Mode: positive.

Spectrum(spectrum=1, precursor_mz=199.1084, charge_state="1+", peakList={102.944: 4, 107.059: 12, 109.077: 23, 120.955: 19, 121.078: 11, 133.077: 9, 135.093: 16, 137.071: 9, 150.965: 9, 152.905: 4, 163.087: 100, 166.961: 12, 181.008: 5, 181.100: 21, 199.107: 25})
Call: Ion C9H15N2O3+, likely [M+H]+ of C9H14N2O3; structure open. Confidence 0.78. It comes off at 4.3 min.
Peak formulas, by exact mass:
199.107 precursor
163.087 C9H11N2O+
137.071 C7H9N2O+
135.093 C8H11N2+
133.077 C8H9N2+
109.077 C6H9N2+
107.059 C6H7N2+

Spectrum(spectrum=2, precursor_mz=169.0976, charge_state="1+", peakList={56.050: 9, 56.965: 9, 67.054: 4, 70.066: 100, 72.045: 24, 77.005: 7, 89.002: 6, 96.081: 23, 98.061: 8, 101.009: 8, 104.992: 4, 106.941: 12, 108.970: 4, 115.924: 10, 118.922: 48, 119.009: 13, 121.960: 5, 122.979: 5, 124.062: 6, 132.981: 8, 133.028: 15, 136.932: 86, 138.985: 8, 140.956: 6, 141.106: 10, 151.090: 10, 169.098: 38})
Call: Ion C8H13N2O2+, likely [M+H]+ of C8H12N2O2; structure open. It comes off at 4.4 min.

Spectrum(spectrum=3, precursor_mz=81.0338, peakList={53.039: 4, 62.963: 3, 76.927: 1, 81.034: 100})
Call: Ion C5H5O+, likely [M+H]+ of C5H4O; structure open. Confidence 0.78. It comes off at 4.1 min.
Peak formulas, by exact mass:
81.034 precursor
53.039 C4H5+
Ranked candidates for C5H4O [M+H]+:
cyclobutadienecarbaldehyde, O=CC1=CC=C1 0.12
something else 0.88

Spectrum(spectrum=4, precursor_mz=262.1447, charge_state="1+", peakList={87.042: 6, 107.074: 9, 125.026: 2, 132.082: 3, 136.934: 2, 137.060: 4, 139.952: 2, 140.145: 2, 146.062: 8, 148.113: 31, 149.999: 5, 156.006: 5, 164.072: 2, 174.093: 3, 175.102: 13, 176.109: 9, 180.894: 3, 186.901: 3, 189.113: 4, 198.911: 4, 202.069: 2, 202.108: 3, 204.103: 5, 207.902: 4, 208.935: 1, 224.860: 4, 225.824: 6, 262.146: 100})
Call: Ion C15H20NO3+, likely [M+H]+ of C15H19NO3; structure open. It comes off at 4.3 min.

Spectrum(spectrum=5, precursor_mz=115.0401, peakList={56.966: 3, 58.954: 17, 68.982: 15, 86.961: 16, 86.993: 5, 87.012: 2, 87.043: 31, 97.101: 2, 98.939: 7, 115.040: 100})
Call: Ion C5H7O3+, likely [M+H]+ of C5H6O3; structure open. It comes off at 3.9 min.

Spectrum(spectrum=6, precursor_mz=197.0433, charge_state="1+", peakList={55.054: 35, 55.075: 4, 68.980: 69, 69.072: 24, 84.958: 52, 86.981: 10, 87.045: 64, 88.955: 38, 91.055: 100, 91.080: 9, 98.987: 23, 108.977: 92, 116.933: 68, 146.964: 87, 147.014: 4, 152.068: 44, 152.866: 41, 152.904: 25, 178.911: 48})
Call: No confident match or formula. It comes off at 3.8 min.

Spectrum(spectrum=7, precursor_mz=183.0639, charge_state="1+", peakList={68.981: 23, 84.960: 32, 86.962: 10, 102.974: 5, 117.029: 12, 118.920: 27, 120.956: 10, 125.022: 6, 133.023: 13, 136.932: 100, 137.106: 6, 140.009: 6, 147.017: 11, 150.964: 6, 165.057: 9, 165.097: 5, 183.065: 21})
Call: Reads as inorganic or metal-containing ion. Confidence 0.80. It comes off at 4.2 min.

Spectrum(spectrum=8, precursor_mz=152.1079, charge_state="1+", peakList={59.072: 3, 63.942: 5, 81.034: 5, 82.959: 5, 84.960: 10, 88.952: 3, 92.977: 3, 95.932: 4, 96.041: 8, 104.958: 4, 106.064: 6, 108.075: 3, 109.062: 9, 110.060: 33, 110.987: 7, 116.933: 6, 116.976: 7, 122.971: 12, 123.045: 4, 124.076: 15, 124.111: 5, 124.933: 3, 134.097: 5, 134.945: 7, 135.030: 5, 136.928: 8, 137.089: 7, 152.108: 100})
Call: Ion formula C9H14NO+; adduct and structure open. It comes off at 3.9 min.

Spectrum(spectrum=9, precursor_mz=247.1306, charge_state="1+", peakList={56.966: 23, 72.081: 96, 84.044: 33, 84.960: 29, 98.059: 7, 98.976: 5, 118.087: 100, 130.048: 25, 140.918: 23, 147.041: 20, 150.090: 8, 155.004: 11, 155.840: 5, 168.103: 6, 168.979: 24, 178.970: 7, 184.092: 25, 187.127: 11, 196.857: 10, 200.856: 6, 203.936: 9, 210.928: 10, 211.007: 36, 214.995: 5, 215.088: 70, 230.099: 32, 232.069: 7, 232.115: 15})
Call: Ion C10H19N2O5+, likely [M+H]+ of C10H18N2O5; structure open. It comes off at 4.1 min.

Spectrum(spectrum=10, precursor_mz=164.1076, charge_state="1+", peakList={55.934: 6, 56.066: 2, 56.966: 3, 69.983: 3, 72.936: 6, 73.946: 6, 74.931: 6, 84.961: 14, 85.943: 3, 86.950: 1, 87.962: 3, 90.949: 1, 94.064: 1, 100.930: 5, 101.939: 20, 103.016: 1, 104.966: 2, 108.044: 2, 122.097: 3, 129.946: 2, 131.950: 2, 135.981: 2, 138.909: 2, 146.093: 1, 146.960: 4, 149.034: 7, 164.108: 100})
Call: Mass differences fit C2H2O to 122.097, C4H8 to 108.044. It comes off at 3.9 min.

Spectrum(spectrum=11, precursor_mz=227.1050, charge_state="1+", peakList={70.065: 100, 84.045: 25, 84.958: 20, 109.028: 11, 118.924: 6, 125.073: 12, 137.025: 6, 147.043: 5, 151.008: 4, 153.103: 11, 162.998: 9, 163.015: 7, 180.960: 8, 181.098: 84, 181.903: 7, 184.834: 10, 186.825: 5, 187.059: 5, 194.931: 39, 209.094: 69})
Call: Tentatively Cyclo(Pro-Glu), O=C(O)CCC1NC(=O)C2CCCN2C1=O or a related isomer (C10H14N2O4, [M+H]+). Likely class: Carboxylic acids and derivatives. Confidence 0.55. It comes off at 4.2 min.
Peak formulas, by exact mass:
209.094 C10H13N2O3+
181.098 C9H13N2O2+
153.103 C8H13N2O+
137.025 C7H5O3+
109.028 C6H5O2+
84.045 C4H6NO+
70.065 C4H8N+
Ranked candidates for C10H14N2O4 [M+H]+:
Cyclo(Pro-Glu), O=C(O)CCC1NC(=O)C2CCCN2C1=O 0.55
PyroGlu-Pro, O=C1CCC(C(=O)N2CCCC2C(=O)O)N1 0.04
O=C(O)C1CCC(=O)N1C(=O)C1CCCN1 0.03
something else 0.38

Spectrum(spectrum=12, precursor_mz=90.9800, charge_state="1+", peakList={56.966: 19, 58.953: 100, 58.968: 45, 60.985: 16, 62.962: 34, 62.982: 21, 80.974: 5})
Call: Reads as inorganic or metal-containing ion. Confidence 0.80. It comes off at 4.3 min.

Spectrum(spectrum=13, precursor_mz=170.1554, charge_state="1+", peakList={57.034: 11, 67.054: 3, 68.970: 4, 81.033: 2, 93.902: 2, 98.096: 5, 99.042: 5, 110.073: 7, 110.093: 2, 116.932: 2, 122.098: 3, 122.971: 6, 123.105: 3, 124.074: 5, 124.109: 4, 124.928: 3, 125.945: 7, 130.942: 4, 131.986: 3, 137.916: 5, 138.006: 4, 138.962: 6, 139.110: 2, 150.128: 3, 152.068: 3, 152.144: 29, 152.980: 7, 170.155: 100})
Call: Ion C10H20NO+, likely [M+H]+ of C10H19NO; structure open. It comes off at 4.0 min.

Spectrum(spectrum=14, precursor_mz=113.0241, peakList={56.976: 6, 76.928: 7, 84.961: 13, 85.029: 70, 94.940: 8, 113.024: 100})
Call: Ion C5H5O3+, likely [M+H]+ of C5H4O3; structure open. Confidence 0.83. It comes off at 4.3 min.
Peak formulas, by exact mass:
113.024 precursor
85.029 C4H5O2+
Ranked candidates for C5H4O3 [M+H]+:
5-methylfuran-2,3-dione, CC1=CC(=O)C(=O)O1 0.06
5-hydroxyfuran-2-carbaldehyde, O=Cc1ccc(O)o1 0.05
2-hydroxyfuran-3-carbaldehyde, O=Cc1ccoc1O 0.05
something else 0.84

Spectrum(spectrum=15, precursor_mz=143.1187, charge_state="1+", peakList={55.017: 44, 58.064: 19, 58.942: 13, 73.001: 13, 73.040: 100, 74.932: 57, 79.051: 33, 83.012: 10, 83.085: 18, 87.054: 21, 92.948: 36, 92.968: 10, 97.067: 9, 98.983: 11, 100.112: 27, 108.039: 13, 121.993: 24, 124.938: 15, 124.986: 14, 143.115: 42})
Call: Tentative composition C7H15N2O+. It comes off at 4.3 min.

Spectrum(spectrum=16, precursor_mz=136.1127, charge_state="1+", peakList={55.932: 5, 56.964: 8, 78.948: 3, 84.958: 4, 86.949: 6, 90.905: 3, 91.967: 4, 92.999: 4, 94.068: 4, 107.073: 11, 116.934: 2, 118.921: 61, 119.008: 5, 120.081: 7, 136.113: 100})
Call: Tentative composition C9H14N+. It comes off at 4.0 min.

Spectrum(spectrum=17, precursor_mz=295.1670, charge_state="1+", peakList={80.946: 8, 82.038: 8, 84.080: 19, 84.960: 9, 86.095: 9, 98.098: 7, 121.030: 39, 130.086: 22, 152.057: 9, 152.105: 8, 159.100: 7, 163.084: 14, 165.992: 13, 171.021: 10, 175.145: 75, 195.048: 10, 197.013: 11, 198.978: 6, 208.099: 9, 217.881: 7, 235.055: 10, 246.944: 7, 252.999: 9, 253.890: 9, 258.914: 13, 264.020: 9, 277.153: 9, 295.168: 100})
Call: Tentative composition C15H23N2O4+. Confidence 0.63. It comes off at 3.9 min.
Peak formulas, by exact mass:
295.168 precursor
175.145 C8H19N2O2+
130.086 C6H12NO2+
121.030 C7H5O2+
84.080 C5H10N+

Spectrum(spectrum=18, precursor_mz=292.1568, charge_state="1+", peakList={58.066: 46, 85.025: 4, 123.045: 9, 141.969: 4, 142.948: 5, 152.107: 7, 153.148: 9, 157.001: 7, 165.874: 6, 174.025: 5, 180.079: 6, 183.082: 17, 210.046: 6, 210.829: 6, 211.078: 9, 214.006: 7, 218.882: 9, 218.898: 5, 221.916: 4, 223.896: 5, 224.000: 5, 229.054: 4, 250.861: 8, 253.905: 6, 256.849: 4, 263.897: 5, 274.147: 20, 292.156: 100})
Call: Tentative composition C16H22NO4+. Confidence 0.70. It comes off at 3.8 min.
Peak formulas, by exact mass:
292.156 precursor
274.147 C16H20NO3+
183.082 C13H11O+
152.107 C9H14NO+
123.045 C7H7O2+
58.066 C3H8N+

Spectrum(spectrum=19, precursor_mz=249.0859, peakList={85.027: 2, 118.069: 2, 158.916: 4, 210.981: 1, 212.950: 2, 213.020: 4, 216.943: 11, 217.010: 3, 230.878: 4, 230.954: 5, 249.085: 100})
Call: Ion formula C10H14N2NaO4+; adduct and structure open. This ion alone may not settle the call. It comes off at 4.3 min.

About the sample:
Sample origin: Mus musculus
Instrument: 6545 Q-TOF LC/MS
Study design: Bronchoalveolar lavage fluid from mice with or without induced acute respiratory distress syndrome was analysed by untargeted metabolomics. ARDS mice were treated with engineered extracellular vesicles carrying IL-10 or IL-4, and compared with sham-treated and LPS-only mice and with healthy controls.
Sample: latitude and longitude as deposited: 40.00 N, 83.02 W; material: bronchoalveolar lavage fluid; extract: chloroform-methanol-water (1:3:1); treatment: IL-10 engineered extracellular vesicles; health: ARDS (acute respiratory distress syndrome)
Study: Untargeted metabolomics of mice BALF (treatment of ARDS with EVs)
